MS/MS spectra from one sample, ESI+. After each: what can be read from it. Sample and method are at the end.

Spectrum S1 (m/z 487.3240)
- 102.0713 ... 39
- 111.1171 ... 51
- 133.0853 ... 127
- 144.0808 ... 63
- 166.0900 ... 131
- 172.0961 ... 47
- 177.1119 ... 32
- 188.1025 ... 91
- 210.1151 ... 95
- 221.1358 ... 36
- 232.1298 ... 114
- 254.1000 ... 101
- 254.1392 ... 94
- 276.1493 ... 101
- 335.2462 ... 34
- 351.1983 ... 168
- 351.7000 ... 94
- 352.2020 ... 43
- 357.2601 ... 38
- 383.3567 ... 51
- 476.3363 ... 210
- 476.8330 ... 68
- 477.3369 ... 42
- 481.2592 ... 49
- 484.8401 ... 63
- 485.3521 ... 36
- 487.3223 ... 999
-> Low-mass fragments fit 144.0808 C10H10N+, 111.1171 C8H15+. Formula: undetermined. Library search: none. RT = 530 s

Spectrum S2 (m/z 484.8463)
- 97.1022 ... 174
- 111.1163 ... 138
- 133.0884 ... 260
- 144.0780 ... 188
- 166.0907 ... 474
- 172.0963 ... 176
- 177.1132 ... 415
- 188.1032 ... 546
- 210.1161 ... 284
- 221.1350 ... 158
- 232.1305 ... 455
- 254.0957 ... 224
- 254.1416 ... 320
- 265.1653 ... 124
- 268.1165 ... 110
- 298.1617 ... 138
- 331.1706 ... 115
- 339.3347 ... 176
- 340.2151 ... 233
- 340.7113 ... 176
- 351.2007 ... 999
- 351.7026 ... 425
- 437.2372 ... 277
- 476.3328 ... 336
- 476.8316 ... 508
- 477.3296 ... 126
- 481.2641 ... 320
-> Low-mass fragments fit 111.1163 C8H15+, 97.1022 C7H13+. Formula: undetermined. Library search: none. RT = 530 s

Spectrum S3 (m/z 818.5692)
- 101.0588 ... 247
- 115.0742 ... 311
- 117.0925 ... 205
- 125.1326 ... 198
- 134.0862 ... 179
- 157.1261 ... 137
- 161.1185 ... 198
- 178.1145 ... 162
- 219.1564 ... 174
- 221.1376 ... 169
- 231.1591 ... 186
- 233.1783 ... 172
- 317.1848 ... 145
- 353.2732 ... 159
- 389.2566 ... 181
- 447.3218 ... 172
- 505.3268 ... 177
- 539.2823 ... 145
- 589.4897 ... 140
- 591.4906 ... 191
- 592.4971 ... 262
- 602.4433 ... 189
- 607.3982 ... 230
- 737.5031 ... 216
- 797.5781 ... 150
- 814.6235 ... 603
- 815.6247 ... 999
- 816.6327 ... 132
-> Low-mass fragments fit 125.1326 C9H17+. Formula: undetermined. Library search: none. RT = 537 s

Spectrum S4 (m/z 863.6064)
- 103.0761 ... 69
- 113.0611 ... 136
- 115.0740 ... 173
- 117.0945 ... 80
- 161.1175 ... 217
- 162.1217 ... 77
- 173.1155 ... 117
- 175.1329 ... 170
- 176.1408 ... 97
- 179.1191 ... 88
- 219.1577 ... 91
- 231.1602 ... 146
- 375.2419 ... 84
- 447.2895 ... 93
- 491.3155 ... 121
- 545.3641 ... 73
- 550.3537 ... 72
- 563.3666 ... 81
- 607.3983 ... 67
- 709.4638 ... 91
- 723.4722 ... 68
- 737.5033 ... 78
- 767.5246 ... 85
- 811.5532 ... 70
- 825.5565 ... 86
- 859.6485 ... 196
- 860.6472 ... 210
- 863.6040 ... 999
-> Low-mass fragments fit 161.1175 C8H17O3+, 103.0761 C5H11O2+. Formula: undetermined. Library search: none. RT = 538 s

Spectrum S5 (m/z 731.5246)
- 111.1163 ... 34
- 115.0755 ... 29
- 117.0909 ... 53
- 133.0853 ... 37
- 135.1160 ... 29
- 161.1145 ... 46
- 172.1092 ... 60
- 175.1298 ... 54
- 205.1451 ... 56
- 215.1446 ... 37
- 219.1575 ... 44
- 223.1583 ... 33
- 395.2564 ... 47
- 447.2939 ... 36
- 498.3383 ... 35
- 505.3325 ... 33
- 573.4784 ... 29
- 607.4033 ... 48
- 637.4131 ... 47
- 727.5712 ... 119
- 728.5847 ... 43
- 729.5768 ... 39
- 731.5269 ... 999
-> Tentative composition C38H76NaO11+. This ion alone may not settle the call. RT = 544 s

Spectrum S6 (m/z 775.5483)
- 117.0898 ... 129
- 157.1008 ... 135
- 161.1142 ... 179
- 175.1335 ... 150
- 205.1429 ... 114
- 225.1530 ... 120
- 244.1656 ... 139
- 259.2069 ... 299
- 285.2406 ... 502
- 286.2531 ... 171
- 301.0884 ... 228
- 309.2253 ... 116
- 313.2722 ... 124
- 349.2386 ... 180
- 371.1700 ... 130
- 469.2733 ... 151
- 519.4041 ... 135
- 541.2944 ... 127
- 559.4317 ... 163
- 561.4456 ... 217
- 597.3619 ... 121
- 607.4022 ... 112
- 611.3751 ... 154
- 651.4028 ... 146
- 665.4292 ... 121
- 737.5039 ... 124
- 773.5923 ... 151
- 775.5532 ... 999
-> Low-mass fragments fit 157.1008 C12H13+. Formula: undetermined. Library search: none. RT = 545 s

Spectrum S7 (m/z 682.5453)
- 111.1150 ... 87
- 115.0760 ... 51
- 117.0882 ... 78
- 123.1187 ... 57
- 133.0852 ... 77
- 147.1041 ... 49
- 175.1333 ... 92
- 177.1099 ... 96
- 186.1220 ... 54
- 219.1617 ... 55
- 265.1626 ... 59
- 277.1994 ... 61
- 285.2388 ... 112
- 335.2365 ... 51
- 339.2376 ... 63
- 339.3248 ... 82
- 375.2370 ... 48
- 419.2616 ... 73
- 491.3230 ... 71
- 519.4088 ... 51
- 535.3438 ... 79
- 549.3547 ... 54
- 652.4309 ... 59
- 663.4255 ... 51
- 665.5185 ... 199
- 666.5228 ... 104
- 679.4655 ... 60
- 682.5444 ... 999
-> Mass differences fit NH3 to 665.5185. Low-mass fragments fit 115.0760 C6H11O2+. Formula: undetermined. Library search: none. RT = 548 s

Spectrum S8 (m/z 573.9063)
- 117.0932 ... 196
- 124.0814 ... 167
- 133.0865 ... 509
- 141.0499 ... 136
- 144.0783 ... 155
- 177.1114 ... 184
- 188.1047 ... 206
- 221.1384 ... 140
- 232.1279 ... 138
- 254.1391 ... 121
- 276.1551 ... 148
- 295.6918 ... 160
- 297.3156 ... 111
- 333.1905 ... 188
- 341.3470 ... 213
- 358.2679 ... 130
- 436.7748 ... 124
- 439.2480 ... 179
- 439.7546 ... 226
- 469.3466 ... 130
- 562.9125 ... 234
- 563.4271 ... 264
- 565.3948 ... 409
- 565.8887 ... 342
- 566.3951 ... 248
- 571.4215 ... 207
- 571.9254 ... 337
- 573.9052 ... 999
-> Low-mass fragments fit 133.0865 C6H13O3+. Possible markers: 133.0865 (polyethylene glycol unit). Formula: undetermined. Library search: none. RT = 573 s

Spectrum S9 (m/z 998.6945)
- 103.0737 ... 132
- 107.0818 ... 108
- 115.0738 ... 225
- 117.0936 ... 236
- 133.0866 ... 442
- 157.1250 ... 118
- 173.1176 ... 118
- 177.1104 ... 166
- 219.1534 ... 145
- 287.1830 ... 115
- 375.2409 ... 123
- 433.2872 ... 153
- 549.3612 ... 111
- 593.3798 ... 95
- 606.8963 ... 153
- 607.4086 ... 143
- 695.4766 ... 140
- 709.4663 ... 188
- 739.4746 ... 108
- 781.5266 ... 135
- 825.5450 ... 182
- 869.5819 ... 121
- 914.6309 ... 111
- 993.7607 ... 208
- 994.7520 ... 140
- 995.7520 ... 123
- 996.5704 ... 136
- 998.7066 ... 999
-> Low-mass fragments fit 173.1176 C9H17O3+, 133.0866 C6H13O3+. Possible markers: 133.0866 (polyethylene glycol unit). Formula: undetermined. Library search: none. RT = 582 s

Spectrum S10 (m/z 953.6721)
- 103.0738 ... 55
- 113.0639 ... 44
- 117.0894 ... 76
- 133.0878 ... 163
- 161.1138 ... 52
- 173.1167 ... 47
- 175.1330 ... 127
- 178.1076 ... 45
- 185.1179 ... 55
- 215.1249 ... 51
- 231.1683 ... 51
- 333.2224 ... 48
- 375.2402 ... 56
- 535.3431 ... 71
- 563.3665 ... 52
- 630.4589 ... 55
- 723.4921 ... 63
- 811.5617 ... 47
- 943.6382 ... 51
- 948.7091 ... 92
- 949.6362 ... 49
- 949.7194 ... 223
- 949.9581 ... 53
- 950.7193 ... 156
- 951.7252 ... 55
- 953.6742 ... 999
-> Tentative composition C48H98NaO16+. This ion alone may not settle the call. RT = 584 s

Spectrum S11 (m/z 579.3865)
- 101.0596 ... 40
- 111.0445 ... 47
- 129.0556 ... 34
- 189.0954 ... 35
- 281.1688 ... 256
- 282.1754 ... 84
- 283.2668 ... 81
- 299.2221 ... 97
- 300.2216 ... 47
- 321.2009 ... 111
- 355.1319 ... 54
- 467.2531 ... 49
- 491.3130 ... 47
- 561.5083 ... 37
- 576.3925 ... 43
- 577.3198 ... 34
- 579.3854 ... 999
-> Composition C31H56NaO8+; not identified further. This ion alone may not settle the call. RT = 610 s

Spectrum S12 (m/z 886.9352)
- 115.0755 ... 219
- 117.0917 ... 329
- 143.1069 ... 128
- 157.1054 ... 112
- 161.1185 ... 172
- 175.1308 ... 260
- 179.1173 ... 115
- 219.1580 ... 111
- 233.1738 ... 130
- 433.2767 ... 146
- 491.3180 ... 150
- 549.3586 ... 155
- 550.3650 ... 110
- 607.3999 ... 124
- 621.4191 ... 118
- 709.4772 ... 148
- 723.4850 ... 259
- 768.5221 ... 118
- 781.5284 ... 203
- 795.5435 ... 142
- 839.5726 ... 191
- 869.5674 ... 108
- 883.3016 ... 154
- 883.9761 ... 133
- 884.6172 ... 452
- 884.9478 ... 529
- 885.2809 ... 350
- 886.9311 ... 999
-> Low-mass fragments fit 143.1069 C8H15O2+, 117.0917 C6H13O2+. Formula: undetermined. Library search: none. RT = 618 s

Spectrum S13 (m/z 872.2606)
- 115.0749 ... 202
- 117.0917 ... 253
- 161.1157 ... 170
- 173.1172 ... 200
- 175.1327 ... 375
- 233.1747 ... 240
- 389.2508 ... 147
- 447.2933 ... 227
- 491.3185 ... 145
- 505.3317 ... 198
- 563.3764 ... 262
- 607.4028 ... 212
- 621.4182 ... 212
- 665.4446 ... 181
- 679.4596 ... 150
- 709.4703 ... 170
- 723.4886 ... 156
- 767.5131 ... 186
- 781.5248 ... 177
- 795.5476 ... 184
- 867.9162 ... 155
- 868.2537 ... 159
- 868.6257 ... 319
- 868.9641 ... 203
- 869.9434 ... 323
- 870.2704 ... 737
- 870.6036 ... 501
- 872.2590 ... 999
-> Low-mass fragments fit 117.0917 C6H13O2+. Formula: undetermined. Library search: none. RT = 647 s

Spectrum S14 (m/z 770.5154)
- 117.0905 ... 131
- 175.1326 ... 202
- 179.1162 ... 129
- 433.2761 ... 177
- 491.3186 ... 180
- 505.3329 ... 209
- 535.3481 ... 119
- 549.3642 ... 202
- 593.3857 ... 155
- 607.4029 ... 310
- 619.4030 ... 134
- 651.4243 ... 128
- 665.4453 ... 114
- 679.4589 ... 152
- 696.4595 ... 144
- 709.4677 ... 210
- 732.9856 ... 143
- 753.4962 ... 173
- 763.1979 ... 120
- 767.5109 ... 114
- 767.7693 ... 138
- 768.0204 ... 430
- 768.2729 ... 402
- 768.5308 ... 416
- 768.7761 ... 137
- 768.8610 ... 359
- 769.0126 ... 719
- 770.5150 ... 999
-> Formula: undetermined. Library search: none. RT = 649 s

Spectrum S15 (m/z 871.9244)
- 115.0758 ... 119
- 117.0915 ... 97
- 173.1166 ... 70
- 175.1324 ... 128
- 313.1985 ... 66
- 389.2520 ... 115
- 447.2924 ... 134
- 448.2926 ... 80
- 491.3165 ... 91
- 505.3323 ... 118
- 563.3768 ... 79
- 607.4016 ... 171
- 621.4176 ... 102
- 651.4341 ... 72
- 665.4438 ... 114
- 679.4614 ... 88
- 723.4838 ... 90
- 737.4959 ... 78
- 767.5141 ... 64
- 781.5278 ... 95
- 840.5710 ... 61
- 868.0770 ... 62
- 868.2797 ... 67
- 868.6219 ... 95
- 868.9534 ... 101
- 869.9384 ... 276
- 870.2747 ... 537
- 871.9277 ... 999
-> Low-mass fragments fit 117.0915 C6H13O2+, 115.0758 C6H11O2+. Formula: undetermined. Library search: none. RT = 656 s

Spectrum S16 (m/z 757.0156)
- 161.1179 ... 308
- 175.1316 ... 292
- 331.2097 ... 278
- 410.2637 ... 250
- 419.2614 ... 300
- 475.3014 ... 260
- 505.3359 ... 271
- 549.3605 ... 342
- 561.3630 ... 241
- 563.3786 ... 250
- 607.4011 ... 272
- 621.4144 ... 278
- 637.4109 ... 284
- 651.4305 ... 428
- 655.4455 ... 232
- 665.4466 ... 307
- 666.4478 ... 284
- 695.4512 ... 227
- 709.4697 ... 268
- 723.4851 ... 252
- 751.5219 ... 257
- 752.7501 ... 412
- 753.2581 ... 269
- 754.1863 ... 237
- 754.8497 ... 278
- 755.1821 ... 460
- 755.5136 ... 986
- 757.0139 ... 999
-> Low-mass fragments fit 161.1179 C8H17O3+. Formula: undetermined. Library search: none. RT = 673 s

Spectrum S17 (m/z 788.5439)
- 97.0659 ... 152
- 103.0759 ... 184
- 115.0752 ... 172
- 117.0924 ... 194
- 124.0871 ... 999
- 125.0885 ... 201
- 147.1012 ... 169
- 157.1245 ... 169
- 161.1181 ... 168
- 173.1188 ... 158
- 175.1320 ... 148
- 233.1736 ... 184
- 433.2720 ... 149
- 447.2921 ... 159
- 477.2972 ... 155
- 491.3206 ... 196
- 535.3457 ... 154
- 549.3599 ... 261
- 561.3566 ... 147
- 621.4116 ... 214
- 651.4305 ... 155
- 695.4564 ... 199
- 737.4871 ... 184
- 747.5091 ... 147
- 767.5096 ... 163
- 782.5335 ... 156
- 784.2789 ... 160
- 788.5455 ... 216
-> Low-mass fragments fit 103.0759 C5H11O2+. Formula: undetermined. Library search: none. RT = 676 s

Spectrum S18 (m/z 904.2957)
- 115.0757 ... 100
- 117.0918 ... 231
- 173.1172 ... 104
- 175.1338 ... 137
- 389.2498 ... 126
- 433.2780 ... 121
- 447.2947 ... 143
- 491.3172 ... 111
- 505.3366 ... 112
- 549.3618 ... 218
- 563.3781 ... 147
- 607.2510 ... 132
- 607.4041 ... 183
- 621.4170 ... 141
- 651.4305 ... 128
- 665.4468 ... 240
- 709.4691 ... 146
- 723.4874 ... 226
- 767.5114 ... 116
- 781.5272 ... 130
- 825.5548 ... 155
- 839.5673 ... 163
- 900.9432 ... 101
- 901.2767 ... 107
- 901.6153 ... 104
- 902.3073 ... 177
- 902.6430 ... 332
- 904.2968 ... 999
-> Low-mass fragments fit 117.0918 C6H13O2+, 115.0757 C6H11O2+. Formula: undetermined. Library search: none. RT = 679 s

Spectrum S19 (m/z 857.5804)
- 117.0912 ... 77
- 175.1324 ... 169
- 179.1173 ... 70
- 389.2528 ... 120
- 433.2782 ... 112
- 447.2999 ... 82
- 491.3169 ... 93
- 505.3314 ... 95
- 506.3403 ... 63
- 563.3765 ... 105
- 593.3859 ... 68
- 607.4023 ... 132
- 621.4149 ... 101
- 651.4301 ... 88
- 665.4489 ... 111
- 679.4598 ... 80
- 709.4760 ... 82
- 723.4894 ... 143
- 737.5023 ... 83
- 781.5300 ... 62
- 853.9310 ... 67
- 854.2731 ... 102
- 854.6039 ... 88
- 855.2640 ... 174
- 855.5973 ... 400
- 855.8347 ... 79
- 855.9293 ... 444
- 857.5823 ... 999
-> Formula: undetermined. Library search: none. RT = 686 s

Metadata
Species: Cyanobacteria
MS platform: maXis
Data set: Cyanobacteria Plate 32 33 34
Tags: cyanobacterial extracts
Repository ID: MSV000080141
